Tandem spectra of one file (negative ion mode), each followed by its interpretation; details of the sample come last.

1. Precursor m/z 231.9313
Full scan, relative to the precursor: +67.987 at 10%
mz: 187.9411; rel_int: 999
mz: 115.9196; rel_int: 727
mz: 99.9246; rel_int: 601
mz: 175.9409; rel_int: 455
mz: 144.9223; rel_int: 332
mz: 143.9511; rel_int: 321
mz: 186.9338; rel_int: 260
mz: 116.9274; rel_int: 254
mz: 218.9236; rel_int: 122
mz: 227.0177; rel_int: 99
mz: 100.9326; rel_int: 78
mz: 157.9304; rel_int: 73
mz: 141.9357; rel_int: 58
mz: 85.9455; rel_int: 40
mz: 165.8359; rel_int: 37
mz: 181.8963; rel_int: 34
Reads as inorganic or metal-containing ion. RT = 319 s CE 25.

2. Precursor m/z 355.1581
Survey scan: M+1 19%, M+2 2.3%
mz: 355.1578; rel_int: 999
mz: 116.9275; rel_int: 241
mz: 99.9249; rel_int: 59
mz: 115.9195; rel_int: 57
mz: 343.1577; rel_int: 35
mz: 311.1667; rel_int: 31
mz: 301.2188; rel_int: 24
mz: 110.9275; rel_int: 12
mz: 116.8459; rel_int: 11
Probably not a sample metabolite as such: iron adduct ion, FeC17H31O4-. RT = 322 s CE 25.

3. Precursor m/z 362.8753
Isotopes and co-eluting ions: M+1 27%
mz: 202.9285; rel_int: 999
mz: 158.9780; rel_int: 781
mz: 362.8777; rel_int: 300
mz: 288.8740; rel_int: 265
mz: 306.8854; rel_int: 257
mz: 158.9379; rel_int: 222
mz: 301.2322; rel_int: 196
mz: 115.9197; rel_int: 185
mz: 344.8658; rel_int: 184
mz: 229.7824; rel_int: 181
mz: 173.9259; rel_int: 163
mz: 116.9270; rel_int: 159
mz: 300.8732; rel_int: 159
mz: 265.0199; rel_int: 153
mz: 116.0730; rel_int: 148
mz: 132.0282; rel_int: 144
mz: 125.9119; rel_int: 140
Reads as inorganic or metal-containing ion. RT = 322 s CE 25.

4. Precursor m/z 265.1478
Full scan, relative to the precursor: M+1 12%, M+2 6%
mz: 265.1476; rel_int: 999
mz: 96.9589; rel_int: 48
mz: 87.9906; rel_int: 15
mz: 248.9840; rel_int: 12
Best ion formula, uncertain: C12H25O4S-. RT = 324 s CE 25.

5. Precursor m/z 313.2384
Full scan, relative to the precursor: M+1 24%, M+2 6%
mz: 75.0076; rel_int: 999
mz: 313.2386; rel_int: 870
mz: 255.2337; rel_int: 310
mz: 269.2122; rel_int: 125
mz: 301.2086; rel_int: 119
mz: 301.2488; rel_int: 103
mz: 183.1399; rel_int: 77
C18H33O4-; most likely C18H34O4 as [M-H]-. No structure assigned. RT = 323 s CE 25.

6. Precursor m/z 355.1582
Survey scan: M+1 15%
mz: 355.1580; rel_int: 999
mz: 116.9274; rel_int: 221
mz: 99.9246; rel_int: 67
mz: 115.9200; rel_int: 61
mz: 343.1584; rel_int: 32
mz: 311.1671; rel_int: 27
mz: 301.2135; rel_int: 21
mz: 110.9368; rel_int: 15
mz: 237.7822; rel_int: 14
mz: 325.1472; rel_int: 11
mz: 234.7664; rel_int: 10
Probably not a sample metabolite as such: iron adduct ion, FeC17H31O4-. RT = 316 s CE 25.

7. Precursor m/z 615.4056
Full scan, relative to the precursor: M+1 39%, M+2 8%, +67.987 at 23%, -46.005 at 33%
mz: 277.1229; rel_int: 999
mz: 309.2792; rel_int: 152; annotation: C20H37O2-
mz: 130.0326; rel_int: 124; annotation: C5H8NOS-
mz: 301.2122; rel_int: 93; annotation: C15H29N2O4-
mz: 259.1152; rel_int: 93; annotation: C16H19OS-
mz: 146.0813; rel_int: 68; annotation: C6H12NO3-
mz: 110.9223; rel_int: 61
mz: 582.9672; rel_int: 61
mz: 390.1968; rel_int: 58
mz: 190.0618; rel_int: 58
mz: 418.3907; rel_int: 57; annotation: C24H52NO4-
mz: 111.9846; rel_int: 57
mz: 199.1316; rel_int: 57
mz: 250.2809; rel_int: 56
mz: 342.4120; rel_int: 56
Best ion formula, uncertain: C32H59N2O7S-. RT = 315 s CE 25.

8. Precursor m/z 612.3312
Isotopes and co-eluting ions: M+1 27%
mz: 327.2325; rel_int: 999; annotation: C22H31O2-
mz: 552.3122; rel_int: 552
mz: 480.3007; rel_int: 502; annotation: C27H45O5P-•
mz: 110.9283; rel_int: 213
Tentatively the lipid LPC 22:6 (C30H50NO7P, [M+HCOO]-). RT = 316 s CE 25.

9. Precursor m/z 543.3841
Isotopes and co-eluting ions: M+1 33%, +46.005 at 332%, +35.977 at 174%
mz: 277.1224; rel_int: 999
mz: 283.2643; rel_int: 487; annotation: C18H35O2-
mz: 130.0325; rel_int: 180; annotation: C5H8NOS-
mz: 259.1119; rel_int: 175
mz: 146.0818; rel_int: 112; annotation: C6H12NO3-
mz: 128.0708; rel_int: 106; annotation: C6H10NO2-
mz: 217.1188; rel_int: 95; annotation: C9H17N2O4-
mz: 342.2853; rel_int: 41
mz: 282.2818; rel_int: 37
mz: 476.3946; rel_int: 34
C29H55N2O5S-; most likely C29H56N2O5S as [M-H]-. No structure assigned. RT = 315 s CE 25.
Possible structures for C29H56N2O5S [M-H]- (probability): CCCCCCCCCCCCCCCCCC(=O)SCCNC(=O)CCNC(=O)C(O)C(C)(C)CO (in silico): 17%; other: 83%

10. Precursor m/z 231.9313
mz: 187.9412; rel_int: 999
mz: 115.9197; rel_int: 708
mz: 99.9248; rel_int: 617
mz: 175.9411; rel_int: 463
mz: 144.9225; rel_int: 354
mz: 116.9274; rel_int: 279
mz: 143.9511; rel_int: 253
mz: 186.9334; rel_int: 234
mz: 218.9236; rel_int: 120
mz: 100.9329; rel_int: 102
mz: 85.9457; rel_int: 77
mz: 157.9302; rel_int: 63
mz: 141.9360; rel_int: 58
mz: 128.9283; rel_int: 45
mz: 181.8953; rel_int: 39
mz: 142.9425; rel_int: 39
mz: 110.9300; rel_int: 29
Reads as inorganic or metal-containing ion. RT = 313 s CE 25.

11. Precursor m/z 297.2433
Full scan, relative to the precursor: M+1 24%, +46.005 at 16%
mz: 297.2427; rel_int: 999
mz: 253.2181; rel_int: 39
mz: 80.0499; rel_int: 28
Best ion formula, uncertain: C18H33O3-. A better scan would help confirm this. RT = 321 s CE 25.

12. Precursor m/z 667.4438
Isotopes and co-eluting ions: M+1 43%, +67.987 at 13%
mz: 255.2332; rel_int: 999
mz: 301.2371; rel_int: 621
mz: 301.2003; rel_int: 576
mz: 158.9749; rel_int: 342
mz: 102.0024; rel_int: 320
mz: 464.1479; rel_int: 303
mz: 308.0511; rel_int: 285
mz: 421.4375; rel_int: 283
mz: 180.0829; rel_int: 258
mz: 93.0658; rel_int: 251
Best ion formula, uncertain: C37H63O10-. RT = 320 s CE 25.

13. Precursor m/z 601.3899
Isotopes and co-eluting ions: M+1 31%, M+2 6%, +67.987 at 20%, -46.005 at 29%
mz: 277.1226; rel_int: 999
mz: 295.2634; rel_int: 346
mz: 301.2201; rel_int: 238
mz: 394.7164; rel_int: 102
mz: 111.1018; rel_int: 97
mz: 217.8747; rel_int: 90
Tentative formulas, best first: C31H57N2O7S- (69% of fragment height). RT = 314 s CE 25.

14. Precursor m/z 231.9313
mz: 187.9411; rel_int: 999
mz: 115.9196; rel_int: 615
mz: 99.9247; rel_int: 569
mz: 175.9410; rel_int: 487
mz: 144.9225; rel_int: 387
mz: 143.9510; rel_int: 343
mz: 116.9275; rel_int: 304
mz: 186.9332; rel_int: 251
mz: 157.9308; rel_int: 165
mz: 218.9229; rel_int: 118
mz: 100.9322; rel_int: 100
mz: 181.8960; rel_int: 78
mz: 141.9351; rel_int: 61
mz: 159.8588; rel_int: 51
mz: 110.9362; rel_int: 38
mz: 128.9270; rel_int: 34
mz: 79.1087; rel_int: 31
Reads as inorganic or metal-containing ion. RT = 327 s CE 25.

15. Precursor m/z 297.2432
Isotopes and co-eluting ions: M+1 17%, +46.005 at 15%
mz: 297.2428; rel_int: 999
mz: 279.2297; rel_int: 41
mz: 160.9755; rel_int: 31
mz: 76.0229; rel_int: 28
Best ion formula, uncertain: C18H33O3-. RT = 313 s CE 25.

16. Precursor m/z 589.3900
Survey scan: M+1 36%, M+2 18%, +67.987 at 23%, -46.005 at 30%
mz: 277.1225; rel_int: 999
mz: 226.7830; rel_int: 257
mz: 283.2636; rel_int: 155; annotation: C18H35O2-
mz: 304.2356; rel_int: 148
mz: 301.2321; rel_int: 138; annotation: C16H33N2OS-
mz: 417.9486; rel_int: 107
mz: 98.9322; rel_int: 100
mz: 91.9928; rel_int: 93
Ion formula C30H57N2O7S-; adduct and structure open. Class: Fatty Acyls. A better scan would help confirm this. RT = 314 s CE 25.

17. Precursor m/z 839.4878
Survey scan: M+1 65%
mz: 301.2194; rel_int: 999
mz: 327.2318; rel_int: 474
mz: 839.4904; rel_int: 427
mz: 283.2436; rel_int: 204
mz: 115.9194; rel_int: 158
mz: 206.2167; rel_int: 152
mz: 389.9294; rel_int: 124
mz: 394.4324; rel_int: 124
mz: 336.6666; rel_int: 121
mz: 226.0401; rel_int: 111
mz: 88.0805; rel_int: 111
Best ion formula, uncertain: C48H72O10P-. A better scan would help confirm this. RT = 320 s CE 25.

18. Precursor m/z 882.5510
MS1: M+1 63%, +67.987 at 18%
mz: 255.2328; rel_int: 999; annotation: C16H31O2-
mz: 341.2122; rel_int: 367; annotation: C22H29O3-
mz: 822.5317; rel_int: 252
mz: 480.3100; rel_int: 209
mz: 297.2222; rel_int: 178; annotation: C21H29O-
mz: 804.5188; rel_int: 164; annotation: C45H75NO9P-
mz: 168.0420; rel_int: 66; annotation: C4H11NO4P-
mz: 776.4840; rel_int: 63
mz: 462.2977; rel_int: 55; annotation: C23H45NO6P-
mz: 224.0684; rel_int: 54; annotation: C7H15NO5P-
mz: 152.9948; rel_int: 51; annotation: C3H6O5P-
mz: 439.0541; rel_int: 51
mz: 78.9576; rel_int: 50
mz: 345.2435; rel_int: 49; annotation: C22H33O3-
mz: 229.1866; rel_int: 47
C47H81NO12P-; most likely C46H80NO10P as [M+HCOO]-. No structure assigned. Class: Glycerophospholipids. RT = 326 s CE 25.

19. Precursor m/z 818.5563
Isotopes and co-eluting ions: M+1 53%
mz: 758.5343; rel_int: 999; annotation: C41H77NO9P-
mz: 295.2281; rel_int: 745; annotation: C18H31O3-
mz: 255.2323; rel_int: 291; annotation: C16H31O2-
mz: 301.2310; rel_int: 230
mz: 277.2176; rel_int: 202; annotation: C18H29O2-
mz: 750.5305; rel_int: 196; annotation: C39H77NO10P-
mz: 803.5587; rel_int: 99
mz: 480.3120; rel_int: 89
mz: 279.2286; rel_int: 76
mz: 209.1547; rel_int: 72; annotation: C13H21O2-
mz: 673.5327; rel_int: 72; annotation: C42H74O4P-
mz: 192.9421; rel_int: 71
mz: 582.7985; rel_int: 71
mz: 109.9953; rel_int: 69
mz: 390.9894; rel_int: 67
mz: 110.9359; rel_int: 65
Tentatively the lipid PC 34:2;O (C42H80NO9P, [M+HCOO]-). RT = 320 s CE 25.

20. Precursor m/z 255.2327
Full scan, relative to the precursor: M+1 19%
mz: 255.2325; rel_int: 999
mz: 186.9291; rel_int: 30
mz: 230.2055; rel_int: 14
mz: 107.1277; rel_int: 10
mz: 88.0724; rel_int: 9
Best ion formula, uncertain: C16H31O2-. Possibly formed in the source. RT = 324 s CE 25.

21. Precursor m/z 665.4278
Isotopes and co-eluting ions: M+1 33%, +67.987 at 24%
mz: 255.2327; rel_int: 999; annotation: C16H31O2-
mz: 301.2074; rel_int: 243
mz: 81.9352; rel_int: 118
mz: 148.1836; rel_int: 117
mz: 117.9545; rel_int: 115
mz: 587.6522; rel_int: 112
mz: 145.9487; rel_int: 108
mz: 361.8945; rel_int: 106
mz: 126.0361; rel_int: 91
Best ion formula, uncertain: C37H61O10-. A better scan would help confirm this. RT = 327 s CE 25.

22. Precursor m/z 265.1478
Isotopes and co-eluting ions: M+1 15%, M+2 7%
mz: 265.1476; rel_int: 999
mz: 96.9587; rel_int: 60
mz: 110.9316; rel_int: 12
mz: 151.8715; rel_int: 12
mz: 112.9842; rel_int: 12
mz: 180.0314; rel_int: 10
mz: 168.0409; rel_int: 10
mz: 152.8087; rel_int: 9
Ion formula C12H25O4S-; adduct and structure open. A better scan would help confirm this. RT = 317 s CE 25.

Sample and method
Species: Mus musculus
MS platform: Thermo Q Exactive Plus Orbitrap
Treatment: 24 h fasting, no NAC
Material: liver
Genotype: wild type
Method: negative mode, reversed phase C18
Run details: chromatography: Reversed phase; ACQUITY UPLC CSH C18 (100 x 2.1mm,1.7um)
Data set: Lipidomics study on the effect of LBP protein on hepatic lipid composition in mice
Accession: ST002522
